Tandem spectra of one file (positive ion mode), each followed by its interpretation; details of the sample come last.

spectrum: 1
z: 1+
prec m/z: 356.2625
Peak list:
Mz=339.2383, I=36
Mz=309.8990, I=24
Mz=189.1481, I=26
Mz=177.1115, I=114, ann=C8H17O4+
Mz=145.1216, I=207, ann=C8H17O2+
Mz=133.0853, I=425, ann=C6H13O3+
Mz=101.0961, I=159, ann=C6H13O+
Mz=89.0598, I=999, ann=C4H9O2+
Mz=74.0968, I=30
Mz=73.0651, I=23
Mz=57.0703, I=84, ann=C4H9+
Mz=55.0548, I=33
ID: Tentatively CCCCOCCOCCOCCOCCOCCOCCO (C16H34O7, [M+NH4]+). Likely class: Organooxygen compounds. It comes off at 12.5 min.
Possible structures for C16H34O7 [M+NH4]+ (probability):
CCCCOCCOCCOCCOCCOCCOCCO 0.68
something else 0.32

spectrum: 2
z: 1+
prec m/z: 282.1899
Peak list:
Mz=265.1644, I=49, ann=C12H25O6+
Mz=209.1004, I=41
Mz=191.0907, I=41
Mz=163.0960, I=459, ann=C7H15O4+
Mz=147.1009, I=564, ann=C7H15O3+
Mz=147.0646, I=39
Mz=145.1215, I=442, ann=C8H17O2+
Mz=107.0698, I=59, ann=C4H11O3+
Mz=103.0753, I=349, ann=C5H11O2+
Mz=103.0389, I=999, ann=C4H7O3+
Mz=101.0960, I=177, ann=C6H13O+
Mz=89.0598, I=697, ann=C4H9O2+
Mz=87.0440, I=195, ann=C4H7O2+
Mz=83.0858, I=57, ann=C6H11+
Mz=59.9395, I=35
Mz=59.0496, I=435, ann=C3H7O+
Mz=57.0703, I=71, ann=C4H9+
ID: Tentatively 2-[2-[2-(2-butoxyethoxy)ethoxy]ethoxy]acetic acid, CCCCOCCOCCOCCOCC(=O)O (C12H24O6, [M+NH4]+). It comes off at 12.4 min.
Possible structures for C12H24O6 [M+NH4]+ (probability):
2-[2-[2-(2-butoxyethoxy)ethoxy]ethoxy]acetic acid, CCCCOCCOCCOCCOCC(=O)O 0.50
something else 0.50

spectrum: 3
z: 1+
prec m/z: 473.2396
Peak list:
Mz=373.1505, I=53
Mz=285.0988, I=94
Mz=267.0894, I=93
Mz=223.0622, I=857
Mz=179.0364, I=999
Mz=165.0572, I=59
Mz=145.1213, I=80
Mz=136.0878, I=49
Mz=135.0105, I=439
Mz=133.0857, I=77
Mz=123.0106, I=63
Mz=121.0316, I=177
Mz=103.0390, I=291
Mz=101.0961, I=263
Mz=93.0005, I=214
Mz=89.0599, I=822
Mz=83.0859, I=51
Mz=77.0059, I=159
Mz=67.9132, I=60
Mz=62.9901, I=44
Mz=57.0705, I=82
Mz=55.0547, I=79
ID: Low-mass fragments fit 133.0857 C6H13O3+, 103.0390 C4H7O3+, 101.0961 C6H13O+, 89.0599 C4H9O2+, 83.0859 C6H11+, 55.0547 C4H7+. It comes off at 12.3 min.

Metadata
Species: Leeuwenhoekiella aequorea
Instrument: Q Exactive Plus
Preparation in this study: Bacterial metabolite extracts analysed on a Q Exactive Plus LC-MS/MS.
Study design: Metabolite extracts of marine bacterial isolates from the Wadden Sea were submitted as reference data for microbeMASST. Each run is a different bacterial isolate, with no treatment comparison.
Material: bacterial metabolite extract
Setting: Wadden Sea isolate
Title: microbeMASST submission MPI Bremen
MassIVE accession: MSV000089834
